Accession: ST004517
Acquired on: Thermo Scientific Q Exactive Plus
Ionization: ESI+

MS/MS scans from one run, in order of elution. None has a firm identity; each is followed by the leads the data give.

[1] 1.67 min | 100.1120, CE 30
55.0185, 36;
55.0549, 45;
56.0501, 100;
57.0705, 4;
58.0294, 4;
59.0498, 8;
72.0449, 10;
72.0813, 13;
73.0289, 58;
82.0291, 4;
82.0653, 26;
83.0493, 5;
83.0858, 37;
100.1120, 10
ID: [M+H]+ of C6H13N; best candidate, uncertain: Cyclohexylamine, NC1CCCCC1. Class: Organonitrogen compounds. This scan alone may not settle the call. (p = 0.57) The spectrum may be mixed.
Candidates for C6H13N [M+H]+, with the chance of each: Cyclohexylamine, NC1CCCCC1 (0.57) | not listed (0.43)
Assigned peaks: 55.0549: C4H7+ loss of C2H7N | 56.0501: C3H6N+ loss of C3H8 | 57.0705: C4H9+ loss of C2H5N | 72.0813: C4H10N+ loss of C2H4 | 83.0858: C6H11+ loss of NH3 | 100.1120: C6H14N+ precursor

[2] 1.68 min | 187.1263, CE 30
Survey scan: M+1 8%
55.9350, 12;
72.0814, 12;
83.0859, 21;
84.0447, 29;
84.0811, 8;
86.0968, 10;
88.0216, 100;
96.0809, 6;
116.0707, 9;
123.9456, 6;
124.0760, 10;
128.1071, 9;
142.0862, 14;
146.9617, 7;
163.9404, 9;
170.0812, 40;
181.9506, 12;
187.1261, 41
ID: [M+H]+ of C9H18N2S; best candidate, uncertain: 3-cyclohexyl-1,1-dimethylthiourea, CN(C)C(=S)NC1CCCCC1. This scan alone may not settle the call. (p = 0.53).
Candidates for C9H18N2S [M+H]+, with the chance of each: 3-cyclohexyl-1,1-dimethylthiourea, CN(C)C(=S)NC1CCCCC1 (0.53) | not listed (0.47)
Assigned peaks: 72.0814: C4H10N+ | 83.0859: C6H11+ | 84.0811: C5H10N+ | 86.0968: C5H12N+ | 88.0216: C3H6NS+ loss of C6H13N | 96.0809: C6H10N+ loss of C3H9NS | 187.1261: C9H19N2S+ precursor

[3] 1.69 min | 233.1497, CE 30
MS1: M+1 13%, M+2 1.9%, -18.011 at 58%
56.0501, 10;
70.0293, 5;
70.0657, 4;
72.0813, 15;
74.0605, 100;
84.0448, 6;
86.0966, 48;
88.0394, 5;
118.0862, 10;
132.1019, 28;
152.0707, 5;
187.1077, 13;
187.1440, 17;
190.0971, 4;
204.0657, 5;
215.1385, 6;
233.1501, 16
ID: C10H21N2O4+; most likely C10H20N2O4 as [M+H]+. No structure assigned. Class: Carboxylic acids and derivatives. (p = 0.95).
Candidates for C10H20N2O4 [M+H]+, with the chance of each: Threonylleucine, CC(C)CC(NC(=O)C(N)C(C)O)C(=O)O (0.30) | Thr-Ile, CCC(C)C(NC(=O)C(N)C(C)O)C(=O)O (0.10) | not listed (0.60)
Assigned peaks: 56.0501: C3H6N+ | 70.0293: C3H4NO+ | 70.0657: C4H8N+ | 72.0813: C4H10N+ | 74.0605: C3H8NO+ | 84.0448: C4H6NO+ | 86.0966: C5H12N+ | 88.0394: C3H6NO2+ | 118.0862: C5H12NO2+ | 132.1019: C6H14NO2+ | 152.0707: C8H10NO2+ loss of C2H11NO2 | 187.1077: C8H15N2O3+ loss of C2H6O | 187.1440: C9H19N2O2+ loss of CH2O2 | 215.1385: C10H19N2O3+ loss of H2O | 233.1501: C10H21N2O4+ precursor
